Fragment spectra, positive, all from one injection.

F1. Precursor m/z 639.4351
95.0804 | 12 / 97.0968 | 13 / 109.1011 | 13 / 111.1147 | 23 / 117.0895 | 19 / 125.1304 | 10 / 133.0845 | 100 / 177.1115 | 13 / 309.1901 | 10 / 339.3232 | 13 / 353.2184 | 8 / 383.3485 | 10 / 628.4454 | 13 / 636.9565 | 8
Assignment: Low-mass fragments fit 125.1304 C9H17+, 111.1147 C8H15+. Candidate ion formulas, none certain: C32H63O12+, score 0.10. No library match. Elutes at 32.1 min.

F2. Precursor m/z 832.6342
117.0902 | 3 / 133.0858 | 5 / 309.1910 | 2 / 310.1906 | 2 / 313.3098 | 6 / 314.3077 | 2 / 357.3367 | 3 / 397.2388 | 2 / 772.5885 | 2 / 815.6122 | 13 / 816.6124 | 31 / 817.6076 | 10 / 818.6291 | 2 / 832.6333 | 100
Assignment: Fragment formulas: 815.6122 C42H87O14+, 313.3098 C20H41O2+, 133.0858 C6H13O3+. C42H90NO14+; most likely C42H86O14 as [M+NH4]+. No structure assigned. Elutes at 32.6 min.

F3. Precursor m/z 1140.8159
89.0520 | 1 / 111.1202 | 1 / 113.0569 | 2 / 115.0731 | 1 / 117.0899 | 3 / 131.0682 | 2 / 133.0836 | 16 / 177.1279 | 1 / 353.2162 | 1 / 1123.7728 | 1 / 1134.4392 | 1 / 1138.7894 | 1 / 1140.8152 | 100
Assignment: Fragment formulas: 133.0836 C6H13O3+, 117.0899 C6H13O2+. [M+NH4]+ of C56H114O21; a weak lead is Polyethylene glycol cetyl ether, CCCCCCCCCCCCCCCCOCCOCCOCCOCCOCCOCCOCCOCCOCCOCCOCCOCCOCCOCCOCCOCCOCCOCCOCCOCCO or something close to it. Elutes at 32.0 min.
Candidates for C56H114O21 [M+NH4]+, with the chance of each: Polyethylene glycol cetyl ether, CCCCCCCCCCCCCCCCOCCOCCOCCOCCOCCOCCOCCOCCOCCOCCOCCOCCOCCOCCOCCOCCOCCOCCOCCOCCO: 0.51 | CC(C)CCCCCCCCCCCCCOCCOCCOCCOCCOCCOCCOCCOCCOCCOCCOCCOCCOCCOCCOCCOCCOCCOCCOCCOCCO: 0.03 | other: 0.46

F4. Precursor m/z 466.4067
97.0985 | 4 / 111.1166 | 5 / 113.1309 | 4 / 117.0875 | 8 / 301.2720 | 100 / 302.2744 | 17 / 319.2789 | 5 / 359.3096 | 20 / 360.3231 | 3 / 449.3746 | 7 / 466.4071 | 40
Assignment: C25H56NO6+; most likely C25H52O6 as [M+NH4]+. No structure assigned. Much of the strong signal is not assigned to this ion. Elutes at 32.2 min.

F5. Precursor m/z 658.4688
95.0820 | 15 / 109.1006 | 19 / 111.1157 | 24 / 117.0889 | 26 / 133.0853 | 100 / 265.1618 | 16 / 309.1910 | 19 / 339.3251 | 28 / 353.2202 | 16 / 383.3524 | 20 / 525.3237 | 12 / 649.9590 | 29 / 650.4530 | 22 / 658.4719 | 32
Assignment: Peaks explained: 339.3251 C22H43O2+, 309.1910 C14H29O7+, 133.0853 C6H13O3+, 117.0889 C6H13O2+, 111.1157 C8H15+, 109.1006 C8H13+. Tentative composition C32H68NO12+. Elutes at 32.0 min.
Candidates for C32H64O12 [M+NH4]+, with the chance of each: CCCCCCCCCCCC(=O)OCCOCCOCCOCCOCCOCCOCCOCCOCCOCCO: 0.18 | other: 0.82

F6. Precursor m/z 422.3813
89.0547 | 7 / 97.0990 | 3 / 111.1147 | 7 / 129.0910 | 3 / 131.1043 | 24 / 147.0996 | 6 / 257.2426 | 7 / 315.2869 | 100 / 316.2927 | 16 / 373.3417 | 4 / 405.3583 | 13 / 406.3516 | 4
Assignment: Fragment formulas: 405.3583 C23H49O5+, 131.1043 C7H15O2+. C23H52NO5+; most likely C23H48O5 as [M+NH4]+. No structure assigned. Much of the strong signal is not assigned to this ion. Elutes at 32.5 min.

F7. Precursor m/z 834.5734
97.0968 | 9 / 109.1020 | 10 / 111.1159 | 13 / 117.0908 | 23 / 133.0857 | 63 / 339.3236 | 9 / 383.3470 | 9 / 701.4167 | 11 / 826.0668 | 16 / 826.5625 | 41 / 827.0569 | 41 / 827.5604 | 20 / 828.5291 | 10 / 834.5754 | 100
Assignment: Low-mass fragments fit 111.1159 C8H15+, 109.1020 C8H13+. Formula: undetermined. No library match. Elutes at 31.4 min.

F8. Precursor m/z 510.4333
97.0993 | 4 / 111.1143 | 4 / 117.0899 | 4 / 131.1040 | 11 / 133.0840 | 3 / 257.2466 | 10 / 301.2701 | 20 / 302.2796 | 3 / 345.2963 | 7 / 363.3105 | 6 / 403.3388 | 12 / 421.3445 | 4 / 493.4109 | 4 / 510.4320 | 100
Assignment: Assigned ions: 363.3105 C20H43O5+, 257.2466 C16H33O2+. C27H60NO7+; most likely C27H56O7 as [M+NH4]+. No structure assigned. Elutes at 31.9 min.

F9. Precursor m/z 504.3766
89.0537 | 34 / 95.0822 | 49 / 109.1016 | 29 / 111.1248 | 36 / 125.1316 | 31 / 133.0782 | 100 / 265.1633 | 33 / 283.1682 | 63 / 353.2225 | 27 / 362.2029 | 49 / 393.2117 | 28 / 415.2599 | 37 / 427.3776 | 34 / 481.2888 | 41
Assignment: Low-mass fragments fit 125.1316 C9H17+, 109.1016 C8H13+. Formula: undetermined. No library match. Elutes at 32.6 min.

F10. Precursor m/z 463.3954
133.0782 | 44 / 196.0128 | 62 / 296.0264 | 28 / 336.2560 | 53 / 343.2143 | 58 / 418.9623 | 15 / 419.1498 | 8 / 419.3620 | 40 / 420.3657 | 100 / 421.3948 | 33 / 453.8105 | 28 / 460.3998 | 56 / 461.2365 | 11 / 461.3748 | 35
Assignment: Tentative composition C26H55O6+. This ion alone may not settle the call. Much of the strong signal is not assigned to this ion. Elutes at 33.2 min.

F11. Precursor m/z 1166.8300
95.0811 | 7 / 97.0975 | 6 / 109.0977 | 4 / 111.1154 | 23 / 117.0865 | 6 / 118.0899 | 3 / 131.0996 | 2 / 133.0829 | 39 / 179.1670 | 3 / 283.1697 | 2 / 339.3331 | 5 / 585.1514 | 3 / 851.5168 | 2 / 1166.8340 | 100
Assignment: Low-mass fragments fit 111.1154 C8H15+. Formula: undetermined. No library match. Elutes at 32.3 min.

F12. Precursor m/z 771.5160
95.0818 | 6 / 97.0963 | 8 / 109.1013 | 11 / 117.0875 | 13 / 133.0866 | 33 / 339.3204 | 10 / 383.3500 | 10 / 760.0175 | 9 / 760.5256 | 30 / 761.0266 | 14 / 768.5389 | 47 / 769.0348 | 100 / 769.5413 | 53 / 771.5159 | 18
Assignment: Low-mass fragments fit 109.1013 C8H13+. Formula: undetermined. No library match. Elutes at 31.7 min.

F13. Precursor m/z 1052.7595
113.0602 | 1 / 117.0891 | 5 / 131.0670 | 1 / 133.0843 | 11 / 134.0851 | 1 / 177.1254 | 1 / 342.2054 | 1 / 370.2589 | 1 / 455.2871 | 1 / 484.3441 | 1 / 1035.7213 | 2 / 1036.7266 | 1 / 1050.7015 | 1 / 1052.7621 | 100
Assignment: Precursor loses NH3 to 1035.7213. C52H110NO19+; most likely C52H106O19 as [M+NH4]+. No structure assigned. Elutes at 32.2 min.
Candidates for C52H106O19 [M+NH4]+, with the chance of each: CCCCCCCCCCCCCCCCOCCOCCOCCOCCOCCOCCOCCOCCOCCOCCOCCOCCOCCOCCOCCOCCOCCOCCO: 0.46 | other: 0.54

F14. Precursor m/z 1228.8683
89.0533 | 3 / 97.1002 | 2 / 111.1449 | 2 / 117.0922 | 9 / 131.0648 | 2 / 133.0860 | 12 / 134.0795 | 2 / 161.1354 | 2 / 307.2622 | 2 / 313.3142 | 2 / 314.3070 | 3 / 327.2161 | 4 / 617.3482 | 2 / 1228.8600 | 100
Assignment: Low-mass fragments fit 134.0795 C5H12NO3+, 117.0922 C6H13O2+, 97.1002 C7H13+. Formula: undetermined. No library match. Elutes at 31.9 min.

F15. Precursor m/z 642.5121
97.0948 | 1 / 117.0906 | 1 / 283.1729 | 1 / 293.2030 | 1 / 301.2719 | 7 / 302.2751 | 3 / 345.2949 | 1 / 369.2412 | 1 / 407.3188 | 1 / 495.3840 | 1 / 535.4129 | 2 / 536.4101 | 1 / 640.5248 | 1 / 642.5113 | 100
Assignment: Formula: undetermined. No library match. Elutes at 31.4 min.

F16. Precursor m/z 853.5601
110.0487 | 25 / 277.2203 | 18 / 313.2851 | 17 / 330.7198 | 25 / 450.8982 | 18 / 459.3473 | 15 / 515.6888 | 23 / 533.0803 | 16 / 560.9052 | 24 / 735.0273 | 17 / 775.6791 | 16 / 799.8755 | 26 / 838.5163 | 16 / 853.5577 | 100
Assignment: Tentative composition C42H86KO14+. This ion alone may not settle the call. Much of the strong signal is not assigned to this ion. Elutes at 32.6 min.

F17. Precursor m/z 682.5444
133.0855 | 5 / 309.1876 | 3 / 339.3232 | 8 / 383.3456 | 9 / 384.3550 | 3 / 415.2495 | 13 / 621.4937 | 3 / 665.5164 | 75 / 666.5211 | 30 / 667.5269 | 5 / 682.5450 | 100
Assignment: Precursor loses NH3 to 665.5164. Fragments: 665.5164 C36H73O10+, 621.4937 C34H69O9+, 415.2495 C18H39O10+, 339.3232 C22H43O2+. C36H76NO10+; most likely C36H72O10 as [M+NH4]+. No structure assigned. Elutes at 33.0 min.
Candidates for C36H72O10 [M+NH4]+, with the chance of each: CCCCCCCCC=CCCCCCCCCOCCOCCOCCOCCOCCOCCOCCOCCOCCO: 0.45 | CCCCCCCCCCCCCCCCCCCC(=O)OCCOCCOCCOCCOCCOCCOCCOCCO (in silico): 0.04 | other: 0.51

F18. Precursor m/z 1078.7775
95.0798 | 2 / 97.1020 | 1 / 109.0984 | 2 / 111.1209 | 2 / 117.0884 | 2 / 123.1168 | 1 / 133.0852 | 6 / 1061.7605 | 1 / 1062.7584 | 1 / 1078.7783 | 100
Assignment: Low-mass fragments fit 123.1168 C9H15+, 97.1020 C7H13+. Formula: undetermined. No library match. Elutes at 32.4 min.

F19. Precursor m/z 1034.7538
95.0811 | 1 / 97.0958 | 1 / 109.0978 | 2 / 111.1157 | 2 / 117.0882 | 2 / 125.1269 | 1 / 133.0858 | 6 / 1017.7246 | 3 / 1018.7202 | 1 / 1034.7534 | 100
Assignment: Precursor loses NH3 to 1017.7246. Fragments: 1018.7202 C51H104NO18+, 1017.7246 C52H105O18+, 133.0858 C6H13O3+, 111.1157 C8H15+. Tentative composition C52H108NO18+. Elutes at 32.5 min.
Candidates for C52H104O18 [M+NH4]+, with the chance of each: CCCCCCCCC=CCCCCCCCCOCCOCCOCCOCCOCCOCCOCCOCCOCCOCCOCCOCCOCCOCCOCCOCCOCCO (in silico): 0.15 | other: 0.85

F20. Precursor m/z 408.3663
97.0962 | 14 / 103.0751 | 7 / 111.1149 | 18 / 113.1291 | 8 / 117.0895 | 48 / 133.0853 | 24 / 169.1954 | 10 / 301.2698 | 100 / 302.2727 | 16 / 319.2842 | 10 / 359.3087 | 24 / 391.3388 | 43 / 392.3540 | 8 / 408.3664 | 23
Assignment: Precursor loses NH3 to 391.3388. Fragment formulas: 391.3388 C22H47O5+, 319.2842 C18H39O4+, 169.1954 C12H25+, 117.0895 C6H13O2+, 111.1149 C8H15+, 103.0751 C5H11O2+. C22H50NO5+; most likely C22H46O5 as [M+NH4]+. No structure assigned. Elutes at 31.4 min.

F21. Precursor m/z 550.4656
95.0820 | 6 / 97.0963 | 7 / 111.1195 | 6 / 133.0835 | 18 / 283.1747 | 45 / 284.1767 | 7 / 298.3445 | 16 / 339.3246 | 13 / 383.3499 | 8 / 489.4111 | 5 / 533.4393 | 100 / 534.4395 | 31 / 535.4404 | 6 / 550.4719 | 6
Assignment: Precursor loses NH3 to 533.4393. Assigned ions: 533.4393 C30H61O7+, 283.1747 C12H27O7+. Tentative composition C30H64NO7+. Elutes at 33.2 min.

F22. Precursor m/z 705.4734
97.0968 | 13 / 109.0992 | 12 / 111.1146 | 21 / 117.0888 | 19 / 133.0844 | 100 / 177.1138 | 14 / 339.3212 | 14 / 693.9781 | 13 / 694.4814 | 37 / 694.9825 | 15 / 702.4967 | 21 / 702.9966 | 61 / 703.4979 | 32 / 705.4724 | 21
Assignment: Low-mass fragments fit 111.1146 C8H15+. Formula: undetermined. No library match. Elutes at 31.9 min.

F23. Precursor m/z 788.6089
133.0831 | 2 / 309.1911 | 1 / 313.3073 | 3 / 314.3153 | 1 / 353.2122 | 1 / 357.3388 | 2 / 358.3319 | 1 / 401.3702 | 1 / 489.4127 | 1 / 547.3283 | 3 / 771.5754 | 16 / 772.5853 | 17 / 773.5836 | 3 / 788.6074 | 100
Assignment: Precursor loses NH3 to 771.5754. Peaks explained: 771.5754 C40H83O13+, 547.3283 C24H51O13+, 358.3319 C21H44NO3+, 313.3073 C20H41O2+, 309.1911 C14H29O7+. C40H86NO13+; most likely C40H82O13 as [M+NH4]+. No structure assigned. Elutes at 32.6 min.
Candidates for C40H82O13 [M+NH4]+, with the chance of each: CCCCCCCCCCCCCCCCOCCOCCOCCOCCOCCOCCOCCOCCOCCOCCOCCOCCO: 0.46 | CCCCCCCCC(CCCCCC)COCCOCCOCCOCCOCCOCCOCCOCCOCCOCCOCCOCCO: 0.06 | CCCCCCCCCCCCC(CC)COCCOCCOCCOCCOCCOCCOCCOCCOCCOCCOCCOCCO: 0.03 | other: 0.45

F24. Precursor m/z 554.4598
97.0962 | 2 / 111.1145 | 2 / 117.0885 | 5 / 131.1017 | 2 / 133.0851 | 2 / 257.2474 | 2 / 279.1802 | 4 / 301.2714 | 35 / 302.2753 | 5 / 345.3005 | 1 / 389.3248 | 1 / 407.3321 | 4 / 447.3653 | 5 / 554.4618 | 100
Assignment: Peaks explained: 407.3321 C22H47O6+, 301.2714 C18H37O3+, 279.1802 C13H27O6+, 257.2474 C16H33O2+, 111.1145 C8H15+. C29H64NO8+; most likely C29H60O8 as [M+NH4]+. No structure assigned. Elutes at 31.7 min.

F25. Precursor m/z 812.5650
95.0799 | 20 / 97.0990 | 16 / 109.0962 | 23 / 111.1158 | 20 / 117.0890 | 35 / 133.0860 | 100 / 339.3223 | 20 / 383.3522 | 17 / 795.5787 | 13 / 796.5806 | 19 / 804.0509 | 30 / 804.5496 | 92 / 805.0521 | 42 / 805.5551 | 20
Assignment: Low-mass fragments fit 111.1158 C8H15+, 97.0990 C7H13+. Formula: undetermined. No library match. Elutes at 31.5 min.

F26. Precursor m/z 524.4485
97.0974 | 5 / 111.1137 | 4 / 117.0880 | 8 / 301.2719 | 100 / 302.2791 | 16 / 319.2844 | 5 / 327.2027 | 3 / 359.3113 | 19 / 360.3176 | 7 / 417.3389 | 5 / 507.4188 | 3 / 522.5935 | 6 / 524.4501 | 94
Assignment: Tentative composition C28H62NO7+. Much of the strong signal is not assigned to this ion. Elutes at 32.9 min.

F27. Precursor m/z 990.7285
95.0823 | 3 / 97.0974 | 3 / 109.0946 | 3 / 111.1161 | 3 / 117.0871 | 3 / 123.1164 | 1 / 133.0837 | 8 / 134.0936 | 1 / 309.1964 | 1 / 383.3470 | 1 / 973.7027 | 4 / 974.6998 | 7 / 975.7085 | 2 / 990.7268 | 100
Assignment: Precursor loses NH3 to 973.7027. Low-mass fragments fit 111.1161 C8H15+. Formula: undetermined. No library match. Elutes at 32.6 min.

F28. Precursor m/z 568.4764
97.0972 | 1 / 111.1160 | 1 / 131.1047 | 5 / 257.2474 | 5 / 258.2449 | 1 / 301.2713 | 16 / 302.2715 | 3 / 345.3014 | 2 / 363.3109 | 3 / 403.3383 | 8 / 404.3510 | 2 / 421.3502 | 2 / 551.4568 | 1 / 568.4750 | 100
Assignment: C30H66NO8+; most likely C30H62O8 as [M+NH4]+. No structure assigned. Class: Organooxygen compounds. Elutes at 32.8 min.

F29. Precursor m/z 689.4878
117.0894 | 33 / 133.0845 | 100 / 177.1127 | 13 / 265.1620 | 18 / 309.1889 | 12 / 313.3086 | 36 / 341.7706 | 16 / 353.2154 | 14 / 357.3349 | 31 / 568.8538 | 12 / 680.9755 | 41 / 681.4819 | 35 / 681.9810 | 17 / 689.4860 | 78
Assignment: Assigned ions: 357.3349 C22H45O3+, 313.3086 C20H41O2+, 265.1620 C12H25O6+, 117.0894 C6H13O2+. Tentative composition C36H74KO9+. Elutes at 31.6 min.
Candidates for C36H74O9 [M+K]+, with the chance of each: CCCCCCCCCCCCCCCCOCCOCCOCCOCCOCCOCCOCCOCCOCCCC: 0.18 | CCCCCCCCCCCCCCCCCCOCCOCCOCCOCCOCCOCCOCCOCCOCC: 0.17 | other: 0.65

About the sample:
Organism: Bacteria (unidentified marine isolate)
Acquired on: micrOTOF-Q II
Preparation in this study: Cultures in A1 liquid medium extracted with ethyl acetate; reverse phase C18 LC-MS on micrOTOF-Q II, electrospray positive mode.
This injection: method: C18 reverse phase, ESI positive, micrOTOF-Q II; medium: A1 liquid medium; extract: ethyl acetate; insecticidal activity class: C; material: bacterial culture extract
Study: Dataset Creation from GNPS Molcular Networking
